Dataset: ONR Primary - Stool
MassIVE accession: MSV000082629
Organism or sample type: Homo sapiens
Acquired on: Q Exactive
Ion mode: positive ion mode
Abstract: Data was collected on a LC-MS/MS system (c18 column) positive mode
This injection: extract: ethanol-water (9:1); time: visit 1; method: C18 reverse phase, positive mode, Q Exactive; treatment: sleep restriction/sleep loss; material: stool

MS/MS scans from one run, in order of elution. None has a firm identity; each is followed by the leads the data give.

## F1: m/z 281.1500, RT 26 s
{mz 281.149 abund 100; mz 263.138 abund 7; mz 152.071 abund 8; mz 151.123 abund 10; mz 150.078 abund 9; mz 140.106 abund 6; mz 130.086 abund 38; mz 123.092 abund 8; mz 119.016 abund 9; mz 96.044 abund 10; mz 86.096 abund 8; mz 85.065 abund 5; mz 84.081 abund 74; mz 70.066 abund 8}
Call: Tentative composition C14H21N2O4+.
Peaks:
  281.149: C14H21N2O4+ precursor
  152.071: C8H10NO2+ (loss of C6H11NO2)
  151.123: C9H15N2+ (loss of C5H6O4)
  140.106: C8H14NO+ (loss of C6H7NO3)
  130.086: C6H12NO2+ (loss of C8H9NO2)
  123.092: C7H11N2+ (loss of C7H10O4)
  96.044: C5H6NO+ (loss of C9H15NO3)
  86.096: C5H12N+ (loss of C9H9NO4)
  85.065: C5H9O+ (loss of C9H12N2O3)
  84.081: C5H10N+ (loss of C9H11NO4)
  70.066: C4H8N+

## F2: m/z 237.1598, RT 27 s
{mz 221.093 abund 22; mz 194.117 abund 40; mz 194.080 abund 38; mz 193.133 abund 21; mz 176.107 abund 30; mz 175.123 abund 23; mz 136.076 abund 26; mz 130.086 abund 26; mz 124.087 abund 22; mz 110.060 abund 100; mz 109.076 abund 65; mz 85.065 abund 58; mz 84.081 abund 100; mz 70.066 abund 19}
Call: Tentative composition C13H21N2O2+. This scan alone may not settle the call.
Peaks:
  193.133: C11H17N2O+ (loss of C2H4O)
  176.107: C11H14NO+ (loss of C2H7NO)
  175.123: C11H15N2+ (loss of C2H6O2)
  136.076: C8H10NO+ (loss of C5H11NO)
  130.086: C6H12NO2+ (loss of C7H9N)
  110.060: C6H8NO+ (loss of C7H13NO)
  109.076: C6H9N2+ (loss of C7H12O2)
  85.065: C5H9O+ (loss of C8H12N2O)
  84.081: C5H10N+ (loss of C8H11NO2)
  70.066: C4H8N+ (loss of C9H13NO2)

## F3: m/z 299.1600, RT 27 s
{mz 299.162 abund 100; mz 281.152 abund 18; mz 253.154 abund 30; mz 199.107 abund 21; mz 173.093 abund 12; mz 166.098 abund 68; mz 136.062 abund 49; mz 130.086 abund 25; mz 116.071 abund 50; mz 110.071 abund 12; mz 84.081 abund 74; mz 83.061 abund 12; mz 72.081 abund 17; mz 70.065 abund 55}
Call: C14H23N2O5+; most likely C14H22N2O5 as [M+H]+. No structure assigned.
Peaks:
  299.162: C14H23N2O5+ precursor
  253.154: C13H21N2O3+ (loss of CH2O2)
  199.107: C9H15N2O3+ (loss of C5H8O2)
  173.093: C7H13N2O3+ (loss of C7H10O2)
  130.086: C6H12NO2+ (loss of C8H11NO3)
  116.071: C5H10NO2+ (loss of C9H13NO3)
  84.081: C5H10N+
  83.061: C4H7N2+
  72.081: C4H10N+
  70.065: C4H8N+

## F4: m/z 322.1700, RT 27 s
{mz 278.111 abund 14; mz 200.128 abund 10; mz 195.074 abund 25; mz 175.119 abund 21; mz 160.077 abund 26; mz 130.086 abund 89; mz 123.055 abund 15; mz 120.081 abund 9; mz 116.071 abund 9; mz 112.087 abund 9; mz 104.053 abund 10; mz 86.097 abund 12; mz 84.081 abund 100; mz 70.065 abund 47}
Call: Fragments with one fitting formula: 130.086 C6H12NO2+, 123.055 C6H7N2O+, 120.081 C8H10N+, 116.071 C5H10NO2+, 112.087 C5H10N3+, 86.097 C5H12N+, 84.081 C5H10N+, 70.065 C4H8N+. Often a marker: 84.081 (lysine or pipecolate immonium), 70.065 (proline immonium); isomers are possible. No formula scored well. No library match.

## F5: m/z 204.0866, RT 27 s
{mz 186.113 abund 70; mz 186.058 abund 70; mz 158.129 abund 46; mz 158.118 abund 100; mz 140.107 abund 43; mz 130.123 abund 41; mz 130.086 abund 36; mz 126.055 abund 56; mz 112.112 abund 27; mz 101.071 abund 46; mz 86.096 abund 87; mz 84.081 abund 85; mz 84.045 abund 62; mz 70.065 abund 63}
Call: Tentative composition C8H14NO5+.
Peaks:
  130.086: C6H12NO2+ (loss of C2H2O3)
  126.055: C6H8NO2+ (loss of C2H6O3)
  86.096: C5H12N+ (loss of C3H2O5)
  84.081: C5H10N+ (loss of C3H4O5)
  84.045: C4H6NO+ (loss of C4H8O4)
  70.065: C4H8N+ (loss of C4H6O5)

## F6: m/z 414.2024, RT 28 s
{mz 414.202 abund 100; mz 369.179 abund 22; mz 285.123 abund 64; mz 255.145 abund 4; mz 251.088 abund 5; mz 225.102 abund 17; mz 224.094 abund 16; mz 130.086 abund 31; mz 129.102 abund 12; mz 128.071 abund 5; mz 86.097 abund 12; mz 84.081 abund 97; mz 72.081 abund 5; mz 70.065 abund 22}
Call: Tentative composition C22H28N3O5+.
Peaks:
  414.202: C22H28N3O5+ precursor
  285.123: C16H17N2O3+ (loss of C6H11NO2)
  225.102: C14H13N2O+ (loss of C8H15NO4)
  224.094: C14H12N2O+•
  130.086: C6H12NO2+
  129.102: C6H13N2O+
  128.071: C6H10NO2+
  86.097: C5H12N+
  84.081: C5H10N+
  72.081: C4H10N+
  70.065: C4H8N+

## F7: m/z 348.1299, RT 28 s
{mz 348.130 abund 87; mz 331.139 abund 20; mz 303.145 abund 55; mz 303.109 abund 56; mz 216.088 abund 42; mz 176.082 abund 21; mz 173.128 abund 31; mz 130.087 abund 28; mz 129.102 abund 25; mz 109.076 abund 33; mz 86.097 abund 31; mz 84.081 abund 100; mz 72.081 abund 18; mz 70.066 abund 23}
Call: [M+H]+ of C15H17N5O5; best candidate, uncertain: Kinetin Riboside, OCC1OC(n2cnc3c(NCc4ccco4)ncnc32)C(O)C1O. This scan alone may not settle the call.
Candidates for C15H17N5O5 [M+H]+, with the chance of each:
  61% Kinetin Riboside, OCC1OC(n2cnc3c(NCc4ccco4)ncnc32)C(O)C1O
  39% none of these
Peaks:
  348.130: C15H18N5O5+ precursor
  303.109: C14H15N4O4+ (loss of CH3NO)
  216.088: C10H10N5O+ (loss of C5H8O4)
  176.082: C9H10N3O+ (loss of C6H8N2O4)
  130.087: C6H12NO2+
  129.102: C6H13N2O+
  109.076: C6H9N2+
  86.097: C5H12N+
  84.081: C5H10N+
  72.081: C4H10N+
  70.066: C4H8N+

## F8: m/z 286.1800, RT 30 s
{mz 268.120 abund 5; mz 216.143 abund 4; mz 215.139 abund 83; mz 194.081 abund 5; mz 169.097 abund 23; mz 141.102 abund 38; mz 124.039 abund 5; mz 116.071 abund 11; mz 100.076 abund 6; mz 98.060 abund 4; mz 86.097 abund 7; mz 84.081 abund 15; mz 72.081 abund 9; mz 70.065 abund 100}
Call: Fragments with one fitting formula: 124.039 C6H6NO2+, 116.071 C5H10NO2+, 100.076 C5H10NO+, 86.097 C5H12N+, 84.081 C5H10N+, 72.081 C4H10N+, 70.065 C4H8N+. Often a marker: 84.081 (lysine or pipecolate immonium), 70.065 (proline immonium); isomers are possible. No formula scored well. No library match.

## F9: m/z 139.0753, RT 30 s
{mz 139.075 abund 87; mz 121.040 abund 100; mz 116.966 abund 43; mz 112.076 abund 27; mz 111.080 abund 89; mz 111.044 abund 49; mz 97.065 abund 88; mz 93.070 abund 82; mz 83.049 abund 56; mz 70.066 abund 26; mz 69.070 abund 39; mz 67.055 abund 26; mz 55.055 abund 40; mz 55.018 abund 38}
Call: Precursor loses CO to 111.080, C2H4 to 111.044, C2H2O to 97.065, CH2O2 to 93.070. Fragments with one fitting formula: 111.080 C7H11O+, 111.044 C6H7O2+, 97.065 C6H9O+, 93.070 C7H9+, 83.049 C5H7O+, 70.066 C4H8N+, 69.070 C5H9+, 67.055 C5H7+, 55.055 C4H7+, 55.018 C3H3O+. Often a marker: 70.066 (proline immonium); isomers are possible. No formula scored well. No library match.

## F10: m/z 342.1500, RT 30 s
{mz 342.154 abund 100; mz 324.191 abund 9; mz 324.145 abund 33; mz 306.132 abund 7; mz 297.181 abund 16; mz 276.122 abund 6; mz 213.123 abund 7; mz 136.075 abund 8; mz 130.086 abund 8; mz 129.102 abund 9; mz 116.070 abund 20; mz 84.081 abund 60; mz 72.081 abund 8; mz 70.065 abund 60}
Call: Fragments with one fitting formula: 136.075 C8H10NO+, 130.086 C6H12NO2+, 129.102 C6H13N2O+, 116.070 C5H10NO2+, 84.081 C5H10N+, 72.081 C4H10N+, 70.065 C4H8N+. Often a marker: 84.081 (lysine or pipecolate immonium), 70.065 (proline immonium); isomers are possible. No formula scored well. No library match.

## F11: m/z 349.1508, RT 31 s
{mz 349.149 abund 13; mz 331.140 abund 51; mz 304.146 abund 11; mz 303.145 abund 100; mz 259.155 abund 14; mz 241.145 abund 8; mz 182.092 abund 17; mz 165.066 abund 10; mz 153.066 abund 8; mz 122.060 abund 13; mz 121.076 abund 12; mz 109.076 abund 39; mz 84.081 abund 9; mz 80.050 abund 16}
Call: Tentative composition C16H21N4O5+.
Peaks:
  349.149: C16H21N4O5+ precursor
  331.140: C16H19N4O4+ (loss of H2O)
  303.145: C15H19N4O3+ (loss of CH2O2)
  259.155: C14H19N4O+ (loss of C2H2O4)
  241.145: C14H17N4+ (loss of C2H4O5)
  182.092: C8H12N3O2+ (loss of C8H9NO3)
  165.066: C8H9N2O2+ (loss of C8H12N2O3)
  153.066: C7H9N2O2+ (loss of C9H12N2O3)
  122.060: C7H8NO+
  121.076: C7H9N2+
  109.076: C6H9N2+
  84.081: C5H10N+
  80.050: C5H6N+

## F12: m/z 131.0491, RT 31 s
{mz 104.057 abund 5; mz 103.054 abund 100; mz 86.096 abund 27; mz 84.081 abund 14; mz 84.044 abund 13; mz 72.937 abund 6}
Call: Precursor loses CO to 103.054. Fragments with one fitting formula: 103.054 C8H7+, 84.081 C5H10N+. No formula scored well. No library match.

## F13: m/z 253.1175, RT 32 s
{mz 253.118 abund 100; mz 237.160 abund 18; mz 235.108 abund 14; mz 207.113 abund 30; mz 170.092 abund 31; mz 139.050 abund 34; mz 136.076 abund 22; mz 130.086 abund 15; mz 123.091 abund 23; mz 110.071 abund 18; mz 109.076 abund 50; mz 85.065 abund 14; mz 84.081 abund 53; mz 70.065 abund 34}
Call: Tentative composition C12H17N2O4+.
Peaks:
  253.118: C12H17N2O4+ precursor
  235.108: C12H15N2O3+ (loss of H2O)
  207.113: C11H15N2O2+ (loss of CH2O2)
  139.050: C6H7N2O2+ (loss of C6H10O2)
  136.076: C8H10NO+ (loss of C4H7NO3)
  130.086: C6H12NO2+ (loss of C6H5NO2)
  123.091: C7H11N2+ (loss of C5H6O4)
  109.076: C6H9N2+ (loss of C6H8O4)
  85.065: C5H9O+ (loss of C7H8N2O3)
  84.081: C5H10N+ (loss of C7H7NO4)
  70.065: C4H8N+ (loss of C8H9NO4)

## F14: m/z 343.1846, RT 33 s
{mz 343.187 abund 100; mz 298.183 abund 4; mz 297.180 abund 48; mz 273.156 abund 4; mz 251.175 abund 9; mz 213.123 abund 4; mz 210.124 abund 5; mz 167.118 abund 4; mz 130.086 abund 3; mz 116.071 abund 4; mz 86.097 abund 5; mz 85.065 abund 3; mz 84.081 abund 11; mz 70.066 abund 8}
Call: Tentative composition C16H27N2O6+.
Peaks:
  343.187: C16H27N2O6+ precursor
  297.180: C15H25N2O4+ (loss of CH2O2)
  251.175: C14H23N2O2+ (loss of C2H4O4)
  213.123: C10H17N2O3+ (loss of C6H10O3)
  167.118: C9H15N2O+ (loss of C7H12O5)
  130.086: C6H12NO2+
  116.071: C5H10NO2+
  86.097: C5H12N+
  85.065: C5H9O+
  84.081: C5H10N+
  70.066: C4H8N+

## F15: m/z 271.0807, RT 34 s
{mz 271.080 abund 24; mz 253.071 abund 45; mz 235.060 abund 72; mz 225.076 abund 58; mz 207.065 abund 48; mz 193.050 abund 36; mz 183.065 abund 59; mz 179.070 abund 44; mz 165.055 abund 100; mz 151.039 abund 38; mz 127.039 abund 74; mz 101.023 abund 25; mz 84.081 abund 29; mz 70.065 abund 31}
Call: Precursor loses H2O to 253.071, 2 H2O to 235.060, CH2O2 to 225.076, CH2O2 + H2O to 207.065. Fragments with one fitting formula: 127.039 C6H7O3+, 101.023 C4H5O3+, 84.081 C5H10N+, 70.065 C4H8N+. Often a marker: 84.081 (lysine or pipecolate immonium), 70.065 (proline immonium); isomers are possible. No formula scored well. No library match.
